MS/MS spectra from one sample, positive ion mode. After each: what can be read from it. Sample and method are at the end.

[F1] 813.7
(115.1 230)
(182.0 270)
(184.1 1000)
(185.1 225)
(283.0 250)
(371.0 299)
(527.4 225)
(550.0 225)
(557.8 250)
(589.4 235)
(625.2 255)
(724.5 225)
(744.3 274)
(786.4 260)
Ion formula probably C47H94N2O6P+. Observed at 1952 s.

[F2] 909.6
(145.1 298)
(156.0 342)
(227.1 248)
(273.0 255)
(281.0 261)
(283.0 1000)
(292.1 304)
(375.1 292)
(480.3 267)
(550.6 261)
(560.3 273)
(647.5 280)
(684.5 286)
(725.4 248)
Tentatively the lipid PI 38:4 (C47H83O13P, [M+Na]+). Observed at 1974 s.

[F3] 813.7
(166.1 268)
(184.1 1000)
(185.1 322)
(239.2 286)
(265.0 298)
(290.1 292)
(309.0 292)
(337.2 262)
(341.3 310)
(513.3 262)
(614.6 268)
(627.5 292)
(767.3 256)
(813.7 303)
Ion formula probably C47H94N2O6P+. Observed at 1996 s.

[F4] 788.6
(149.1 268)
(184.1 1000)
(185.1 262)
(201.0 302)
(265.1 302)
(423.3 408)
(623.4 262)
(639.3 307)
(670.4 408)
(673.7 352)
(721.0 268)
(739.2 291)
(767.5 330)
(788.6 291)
Ion formula probably C44H87NO8P+. Observed at 2001 s.

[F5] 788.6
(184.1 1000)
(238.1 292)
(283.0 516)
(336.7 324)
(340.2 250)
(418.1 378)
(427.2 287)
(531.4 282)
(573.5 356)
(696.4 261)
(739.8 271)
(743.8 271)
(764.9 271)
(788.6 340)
Tentatively the lipid PC 36:1 (C44H86NO8P, [M+H]+). Observed at 2035 s.

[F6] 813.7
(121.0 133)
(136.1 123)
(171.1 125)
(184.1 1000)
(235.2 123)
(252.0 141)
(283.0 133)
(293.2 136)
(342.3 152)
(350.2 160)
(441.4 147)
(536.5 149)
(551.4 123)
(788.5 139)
Probably SM 42:2;O2, C47H93N2O6P, as [M+H]+. Observed at 2071 s.

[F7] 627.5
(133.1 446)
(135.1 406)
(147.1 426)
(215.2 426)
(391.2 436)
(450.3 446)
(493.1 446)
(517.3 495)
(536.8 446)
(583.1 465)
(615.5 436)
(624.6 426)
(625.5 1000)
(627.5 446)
Ion formula probably C41H71O4+. Observed at 2072 s.

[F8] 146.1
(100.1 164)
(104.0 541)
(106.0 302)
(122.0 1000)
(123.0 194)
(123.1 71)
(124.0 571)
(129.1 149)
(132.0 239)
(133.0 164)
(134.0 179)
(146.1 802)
Likely inorganic or metal-containing ion. Observed at 2088 s.

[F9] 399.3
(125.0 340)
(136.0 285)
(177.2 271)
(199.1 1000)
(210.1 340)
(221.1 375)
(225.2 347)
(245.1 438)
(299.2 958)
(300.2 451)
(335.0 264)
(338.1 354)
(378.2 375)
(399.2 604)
Ion formula probably C18H40O7P+. Observed at 2103 s.

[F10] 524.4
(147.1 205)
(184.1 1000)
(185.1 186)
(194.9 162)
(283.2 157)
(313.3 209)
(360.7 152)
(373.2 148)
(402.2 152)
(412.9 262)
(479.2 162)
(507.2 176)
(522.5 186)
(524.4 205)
Ion formula probably C26H55NO7P+. Observed at 2122 s.

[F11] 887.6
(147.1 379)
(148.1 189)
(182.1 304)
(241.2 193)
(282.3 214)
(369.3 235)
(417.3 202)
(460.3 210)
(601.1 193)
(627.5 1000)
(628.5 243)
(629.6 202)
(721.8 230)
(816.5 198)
Tentatively the lipid PI 38:4 (C47H83O13P, [M+H]+). Observed at 2127 s.

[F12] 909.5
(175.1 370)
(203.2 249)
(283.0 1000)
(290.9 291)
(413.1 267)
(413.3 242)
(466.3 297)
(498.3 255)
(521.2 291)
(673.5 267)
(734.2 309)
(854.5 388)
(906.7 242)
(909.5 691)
Ion formula probably C47H83NaO13P+. Observed at 2129 s.

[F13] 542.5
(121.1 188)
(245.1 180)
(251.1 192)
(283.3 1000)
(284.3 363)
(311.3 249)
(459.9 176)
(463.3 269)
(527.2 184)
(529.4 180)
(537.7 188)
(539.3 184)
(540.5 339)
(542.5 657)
Ion formula probably C33H68NO4+. Observed at 2213 s.

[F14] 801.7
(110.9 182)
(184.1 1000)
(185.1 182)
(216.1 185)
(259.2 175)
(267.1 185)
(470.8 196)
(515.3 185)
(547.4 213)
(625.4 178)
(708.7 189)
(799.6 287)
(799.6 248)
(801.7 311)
Tentatively the lipid SM 41:1;O2 (C46H94N2O6P, [M]+). Observed at 2228 s.

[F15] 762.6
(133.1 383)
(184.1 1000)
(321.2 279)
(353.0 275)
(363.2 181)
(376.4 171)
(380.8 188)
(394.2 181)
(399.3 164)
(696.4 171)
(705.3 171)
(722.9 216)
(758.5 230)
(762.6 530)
Ion formula probably C42H85NO8P+. Observed at 2235 s.

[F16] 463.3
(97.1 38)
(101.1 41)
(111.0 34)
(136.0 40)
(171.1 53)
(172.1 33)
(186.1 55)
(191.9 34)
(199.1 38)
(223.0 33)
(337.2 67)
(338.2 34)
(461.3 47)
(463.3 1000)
Ion formula probably C27H43O6+. Observed at 2244 s.

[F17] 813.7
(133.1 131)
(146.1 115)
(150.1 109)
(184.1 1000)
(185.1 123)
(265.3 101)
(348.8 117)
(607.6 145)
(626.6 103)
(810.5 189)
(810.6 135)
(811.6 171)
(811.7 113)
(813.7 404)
Tentatively the lipid SM 42:2;O2 (C47H93N2O6P, [M+H]+). Observed at 2309 s.

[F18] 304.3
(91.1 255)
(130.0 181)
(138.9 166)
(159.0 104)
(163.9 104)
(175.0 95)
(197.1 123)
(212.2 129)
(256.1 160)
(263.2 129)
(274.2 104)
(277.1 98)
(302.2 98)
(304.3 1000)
Ion formula probably C21H38N+. This scan alone may not settle the call. Observed at 2451 s.

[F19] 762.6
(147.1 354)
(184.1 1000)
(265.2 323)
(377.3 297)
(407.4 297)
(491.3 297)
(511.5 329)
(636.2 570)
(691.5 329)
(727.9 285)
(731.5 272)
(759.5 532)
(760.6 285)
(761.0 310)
Ion formula probably C42H85NO8P+. Observed at 2480 s.

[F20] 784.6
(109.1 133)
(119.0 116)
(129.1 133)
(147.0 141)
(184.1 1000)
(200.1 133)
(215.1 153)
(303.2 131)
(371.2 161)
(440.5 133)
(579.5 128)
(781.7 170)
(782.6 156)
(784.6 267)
C44H83NO8P+; most likely C44H82NO8P as [M+H]+. No structure assigned. Observed at 2517 s.

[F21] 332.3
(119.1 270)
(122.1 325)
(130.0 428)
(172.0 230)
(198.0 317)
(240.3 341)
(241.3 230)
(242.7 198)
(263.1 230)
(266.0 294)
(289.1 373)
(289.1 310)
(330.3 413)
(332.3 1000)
Ion formula probably C23H42N+. This scan alone may not settle the call. Observed at 2628 s.

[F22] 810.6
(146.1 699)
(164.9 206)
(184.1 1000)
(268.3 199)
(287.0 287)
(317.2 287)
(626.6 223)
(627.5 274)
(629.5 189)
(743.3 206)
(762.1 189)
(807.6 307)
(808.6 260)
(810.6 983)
C46H85NO8P+; most likely C46H84NO8P as [M+H]+. No structure assigned. Observed at 2643 s.

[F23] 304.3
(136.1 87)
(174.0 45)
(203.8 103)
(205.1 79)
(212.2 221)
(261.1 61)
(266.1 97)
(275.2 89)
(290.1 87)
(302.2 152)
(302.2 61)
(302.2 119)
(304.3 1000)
Ion formula probably C21H38N+. This scan alone may not settle the call. Observed at 2660 s.

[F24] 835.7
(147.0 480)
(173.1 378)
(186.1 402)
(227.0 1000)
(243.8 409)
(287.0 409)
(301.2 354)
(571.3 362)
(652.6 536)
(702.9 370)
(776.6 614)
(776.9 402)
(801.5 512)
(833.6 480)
Ion formula probably C49H92N2O6P+. Observed at 2667 s.

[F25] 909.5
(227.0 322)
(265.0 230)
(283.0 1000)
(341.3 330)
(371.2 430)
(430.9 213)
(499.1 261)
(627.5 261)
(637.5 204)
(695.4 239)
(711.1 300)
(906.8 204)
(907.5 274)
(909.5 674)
Ion formula probably C47H83NaO13P+. Observed at 2684 s.

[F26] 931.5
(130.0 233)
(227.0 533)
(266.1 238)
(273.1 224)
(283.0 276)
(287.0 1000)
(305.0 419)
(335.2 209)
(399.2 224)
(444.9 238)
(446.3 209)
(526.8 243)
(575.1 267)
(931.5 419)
Ion formula probably C49H81NaO13P+. Observed at 2705 s.

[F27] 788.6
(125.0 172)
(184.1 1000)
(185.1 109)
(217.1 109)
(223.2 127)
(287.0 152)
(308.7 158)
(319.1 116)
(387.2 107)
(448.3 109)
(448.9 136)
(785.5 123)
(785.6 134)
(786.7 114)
Ion formula probably C44H87NO8P+. Observed at 2713 s.

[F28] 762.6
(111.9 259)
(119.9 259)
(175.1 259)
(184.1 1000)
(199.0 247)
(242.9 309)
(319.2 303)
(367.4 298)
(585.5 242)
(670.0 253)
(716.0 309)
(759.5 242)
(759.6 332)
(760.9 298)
Ion formula probably C42H85NO8P+. Observed at 2735 s.

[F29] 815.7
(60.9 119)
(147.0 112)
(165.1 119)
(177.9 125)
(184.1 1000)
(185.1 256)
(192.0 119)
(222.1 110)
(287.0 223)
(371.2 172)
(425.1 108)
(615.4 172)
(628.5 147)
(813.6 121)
Probably SM 42:1;O2, C47H95N2O6P, as [M+H]+. Observed at 2766 s.

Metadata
Acquired on: maXis
Material: plant feed
Run type: medium control
Dose: 2 mg per 100 uL
Project: Autism MIA mouse model 20140808
